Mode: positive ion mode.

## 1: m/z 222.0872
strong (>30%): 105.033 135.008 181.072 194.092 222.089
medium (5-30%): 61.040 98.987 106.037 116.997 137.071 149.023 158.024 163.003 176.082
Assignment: Neutral losses: CO to 194.092, CH2O2 to 176.082. Small ions: 137.071 C7H9N2O+. It comes off at 297 s.

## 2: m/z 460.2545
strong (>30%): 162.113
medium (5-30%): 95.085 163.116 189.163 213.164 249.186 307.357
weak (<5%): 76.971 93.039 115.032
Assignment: The ion is C22H38NO9+. A better scan would help confirm this. It comes off at 297 s.
Annotated peaks: 95.085 C7H11+; 162.113 C7H16NO3+; 213.164 C16H21+; 249.186 C16H25O2+

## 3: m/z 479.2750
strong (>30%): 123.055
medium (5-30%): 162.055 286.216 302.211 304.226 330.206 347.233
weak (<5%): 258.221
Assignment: Best ion formula, uncertain: C25H39N2O7+. It comes off at 301 s.
Annotated peaks: 123.055 C6H7N2O+; 162.055 C9H8NO2+; 258.221 C18H28N+; 286.216 C19H28NO+; 302.211 C19H28NO2+; 304.226 C19H30NO2+; 330.206 C20H28NO3+; 347.233 C20H31N2O3+

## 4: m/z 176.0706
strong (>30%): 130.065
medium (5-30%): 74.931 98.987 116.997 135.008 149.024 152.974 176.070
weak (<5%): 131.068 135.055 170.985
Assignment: Tentatively Indole-3-acetic acid, O=C(O)Cc1c[nH]c2ccccc12 (C10H9NO2, [M+H]+). It comes off at 301 s.
Annotated peaks: 130.065 C9H8N+ (CH2O2 lost); 176.070 C10H10NO2+ (precursor)
Candidates for C10H9NO2 [M+H]+, with the chance of each: Indole-3-acetic acid, O=C(O)Cc1c[nH]c2ccccc12 0.55; other 0.45

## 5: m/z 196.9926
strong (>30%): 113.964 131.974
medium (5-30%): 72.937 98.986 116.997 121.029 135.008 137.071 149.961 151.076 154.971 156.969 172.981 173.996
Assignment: Likely inorganic or metal-containing ion. It comes off at 303 s.

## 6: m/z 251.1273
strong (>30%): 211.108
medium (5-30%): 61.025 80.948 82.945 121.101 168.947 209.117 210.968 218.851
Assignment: The ion is C14H19O4+. A better scan would help confirm this. Some main peaks are unassigned, so the spectrum may be mixed. It comes off at 305 s.

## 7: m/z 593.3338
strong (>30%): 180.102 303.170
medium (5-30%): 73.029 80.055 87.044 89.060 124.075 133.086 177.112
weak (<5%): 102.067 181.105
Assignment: C33H45N4O6+; most likely C33H44N4O6 as [M+H]+. No structure assigned. A better scan would help confirm this. It comes off at 306 s.
Annotated peaks: 73.029 C3H5O2+; 87.044 C4H7O2+; 180.102 C10H14NO2+; 303.170 C17H23N2O3+
Candidates for C33H44N4O6 [M+H]+, with the chance of each: Urobilinogen, CCC1=C(C)C(Cc2[nH]c(Cc3[nH]c(CC4NC(=O)C(C)=C4CC)c(C)c3CCC(=O)O)c(CCC(=O)O)c2C)NC1=O 0.45; CCC1=C(C)C(Cc2[nH]c(Cc3[nH]c(CC4NC(=O)C(CC)=C4C)c(C)c3CCC(=O)O)c(CCC(=O)O)c2C)NC1=O 0.04; other 0.51

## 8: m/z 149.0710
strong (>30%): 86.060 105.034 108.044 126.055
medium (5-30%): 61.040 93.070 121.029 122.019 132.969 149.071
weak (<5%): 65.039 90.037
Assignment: Best ion formula, uncertain: C8H9N2O+. It comes off at 306 s.

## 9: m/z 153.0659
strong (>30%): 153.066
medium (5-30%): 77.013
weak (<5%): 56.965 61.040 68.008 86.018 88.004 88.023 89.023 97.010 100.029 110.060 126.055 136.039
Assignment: Likely N1-Methyl-2-pyridone-5-carboxamide, Cn1cc(C(N)=O)ccc1=O (C7H8N2O2, [M+H]+). It comes off at 306 s.
Annotated peaks: 77.013 C4HN2+ (C3H8O2 lost); 110.060 C6H8NO+ (HNCO lost); 126.055 C6H8NO2+ (HCN lost); 136.039 C7H6NO2+ (NH3 lost); 153.066 C7H9N2O2+ (precursor)
Candidates for C7H8N2O2 [M+H]+, with the chance of each: N1-Methyl-2-pyridone-5-carboxamide, Cn1cc(C(N)=O)ccc1=O 0.86; other 0.14

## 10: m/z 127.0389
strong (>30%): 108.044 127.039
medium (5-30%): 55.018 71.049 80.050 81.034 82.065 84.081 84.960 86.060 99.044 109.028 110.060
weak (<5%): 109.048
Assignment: Neutral losses: H2O to 109.028, CO to 99.044, CH2O2 to 81.034. Small ions: 109.028 C6H5O2+, 99.044 C5H7O2+, 81.034 C5H5O+, 71.049 C4H7O+, 55.018 C3H3O+. It comes off at 309 s.

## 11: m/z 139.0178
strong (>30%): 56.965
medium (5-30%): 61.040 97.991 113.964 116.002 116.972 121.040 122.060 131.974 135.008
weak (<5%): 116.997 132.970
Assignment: Reads as calcium adduct ion (CaC4H7N2O+). A better scan would help confirm this. It comes off at 310 s.

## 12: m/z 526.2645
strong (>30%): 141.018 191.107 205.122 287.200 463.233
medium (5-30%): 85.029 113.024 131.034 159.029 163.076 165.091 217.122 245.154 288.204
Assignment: C26H40NO10+; most likely C26H36O10 as [M+NH4]+. No structure assigned. It comes off at 310 s.
Annotated peaks: 85.029 C4H5O2+; 113.024 C5H5O3+; 131.034 C5H7O4+; 141.018 C6H5O4+; 159.029 C6H7O5+; 163.076 C10H11O2+; 165.091 C10H13O2+; 191.107 C12H15O2+; 205.122 C13H17O2+; 217.122 C14H17O2+; 245.154 C16H21O2+; 287.200 C19H27O2+; 463.233 C25H35O8+ (CH5NO2 lost)

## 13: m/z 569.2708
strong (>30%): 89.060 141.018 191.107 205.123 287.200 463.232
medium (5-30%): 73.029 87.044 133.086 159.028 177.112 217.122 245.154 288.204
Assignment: Small ions: 133.086 C6H13O3+, 89.060 C4H9O2+, 87.044 C4H7O2+, 73.029 C3H5O2+. Commonly read as 133.086 (polyethylene glycol unit), 89.060 (polyethylene glycol unit), though other structures fit. Tentative formulas, best first: C30H42NaO9+, score 0.19; C27H41N2O11+, score 0.13. It comes off at 311 s.

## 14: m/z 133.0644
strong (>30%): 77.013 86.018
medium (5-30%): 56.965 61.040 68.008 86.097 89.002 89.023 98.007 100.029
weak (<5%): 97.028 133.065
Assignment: Small ions: 86.097 C5H12N+. It comes off at 313 s.

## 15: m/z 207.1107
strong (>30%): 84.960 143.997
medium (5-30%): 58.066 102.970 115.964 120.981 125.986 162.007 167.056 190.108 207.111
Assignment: Best ion formula, uncertain: C9H16N2NaO2+. Another ion of the same compound would help confirm this. Some main peaks are unassigned, so the spectrum may be mixed. It comes off at 313 s.

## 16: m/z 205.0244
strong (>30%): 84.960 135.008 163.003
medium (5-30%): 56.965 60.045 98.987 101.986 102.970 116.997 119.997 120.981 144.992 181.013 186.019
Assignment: Reads as calcium adduct ion (CaC3H9N4O4+). It comes off at 315 s.

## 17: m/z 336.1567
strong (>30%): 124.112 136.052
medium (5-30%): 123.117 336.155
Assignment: Best ion formula, uncertain: C15H27ClNO5+. It comes off at 316 s.
Annotated peaks: 123.117 C9H15+; 124.112 C8H14N+; 136.052 C5H11ClNO+; 336.155 C15H27ClNO5+ (precursor)
Candidates for C15H26ClNO5 [M+H]+, with the chance of each: CC1(C)CC(OC(=O)CCC(=O)O)CC(C)(C)N1OCCCl (in silico) 0.15; other 0.85

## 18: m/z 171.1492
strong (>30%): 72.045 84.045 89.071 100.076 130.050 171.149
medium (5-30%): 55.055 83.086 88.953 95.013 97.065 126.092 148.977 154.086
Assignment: Tentatively 3-Cyclohexyl-1,1-dimethylurea, CN(C)C(=O)NC1CCCCC1 or a related isomer (C9H18N2O, [M+H]+). It comes off at 316 s.
Annotated peaks: 55.055 C4H7+; 72.045 C3H6NO+ (C6H13N lost); 83.086 C6H11+ (C3H8N2O lost); 84.045 C4H6NO+ (C5H13N lost); 89.071 C3H9N2O+ (C6H10 lost); 97.065 C6H9O+ (C3H10N2 lost); 100.076 C5H10NO+ (C4H9N lost); 126.092 C7H12NO+ (C2H7N lost); 171.149 C9H19N2O+ (precursor)
Candidates for C9H18N2O [M+H]+, with the chance of each: 3-Cyclohexyl-1,1-dimethylurea, CN(C)C(=O)NC1CCCCC1 0.42; other 0.58

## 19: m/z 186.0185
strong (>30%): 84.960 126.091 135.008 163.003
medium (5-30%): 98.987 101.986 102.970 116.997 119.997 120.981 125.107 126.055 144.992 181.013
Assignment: Likely inorganic or metal-containing ion. A better scan would help confirm this. It comes off at 317 s.

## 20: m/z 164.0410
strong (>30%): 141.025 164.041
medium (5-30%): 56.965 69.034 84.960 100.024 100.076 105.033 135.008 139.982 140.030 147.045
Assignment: No annotation. It comes off at 317 s.

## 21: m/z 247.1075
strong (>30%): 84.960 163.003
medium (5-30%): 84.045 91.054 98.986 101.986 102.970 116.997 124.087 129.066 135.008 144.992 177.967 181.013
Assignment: The ion is C13H15N2O3+. Some main peaks are unassigned, so the spectrum may be mixed. It comes off at 318 s.

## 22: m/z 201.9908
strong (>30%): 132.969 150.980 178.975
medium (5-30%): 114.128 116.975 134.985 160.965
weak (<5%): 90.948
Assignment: Likely inorganic or metal-containing ion. It comes off at 319 s.

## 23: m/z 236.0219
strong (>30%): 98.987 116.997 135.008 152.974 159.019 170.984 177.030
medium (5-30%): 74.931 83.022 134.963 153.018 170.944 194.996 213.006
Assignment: Reads as calcium adduct ion (CaC7H8N4O3+). It comes off at 320 s.

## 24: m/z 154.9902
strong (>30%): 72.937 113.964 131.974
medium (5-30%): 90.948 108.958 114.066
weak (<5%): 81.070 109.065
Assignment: Likely inorganic or metal-containing ion. It comes off at 321 s.

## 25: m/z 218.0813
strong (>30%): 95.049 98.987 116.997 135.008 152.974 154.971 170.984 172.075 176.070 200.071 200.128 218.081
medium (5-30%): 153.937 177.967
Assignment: Best ion formula, uncertain: C12H12NO3+. The call may need more than this one scan. It comes off at 321 s.

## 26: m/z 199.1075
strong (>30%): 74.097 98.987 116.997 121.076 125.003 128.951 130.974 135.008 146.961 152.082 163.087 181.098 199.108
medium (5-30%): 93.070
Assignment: Best ion formula, uncertain: C9H15N2O3+. A better scan would help confirm this. Some main peaks are unassigned, so the spectrum may be mixed. It comes off at 322 s.

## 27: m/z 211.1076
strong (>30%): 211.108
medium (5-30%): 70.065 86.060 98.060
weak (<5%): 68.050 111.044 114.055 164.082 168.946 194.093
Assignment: Tentatively Cyclic-Pro-hyp, O=C1C2CC(O)CN2C(=O)C2CCCN12 or a related isomer (C10H14N2O3, [M+H]+). It comes off at 322 s.
Annotated peaks: 68.050 C4H6N+; 70.065 C4H8N+; 86.060 C4H8NO+; 98.060 C5H8NO+; 111.044 C6H7O2+; 114.055 C5H8NO2+ (C5H7NO lost); 211.108 C10H15N2O3+ (precursor)
Candidates for C10H14N2O3 [M+H]+, with the chance of each: Cyclic-Pro-hyp, O=C1C2CC(O)CN2C(=O)C2CCCN12 0.61; other 0.39

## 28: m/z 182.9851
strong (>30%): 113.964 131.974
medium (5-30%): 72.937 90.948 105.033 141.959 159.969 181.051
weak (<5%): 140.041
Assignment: Likely inorganic or metal-containing ion. It comes off at 322 s.

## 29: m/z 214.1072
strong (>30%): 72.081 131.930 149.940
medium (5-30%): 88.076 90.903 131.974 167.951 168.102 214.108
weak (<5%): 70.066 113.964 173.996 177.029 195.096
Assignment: Best ion formula, uncertain: C10H16NO4+. A better scan would help confirm this. Some main peaks are unassigned, so the spectrum may be mixed. It comes off at 323 s.

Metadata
Organism or sample type: Homo sapiens
Instrument: Q Exactive
Study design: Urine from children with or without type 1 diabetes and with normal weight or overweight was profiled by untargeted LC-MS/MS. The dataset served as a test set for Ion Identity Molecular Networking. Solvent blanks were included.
Material: urine
Method: C18 RP-UHPLC, positive mode, Q Exactive
Project: IIN - Seed Urine Data
MassIVE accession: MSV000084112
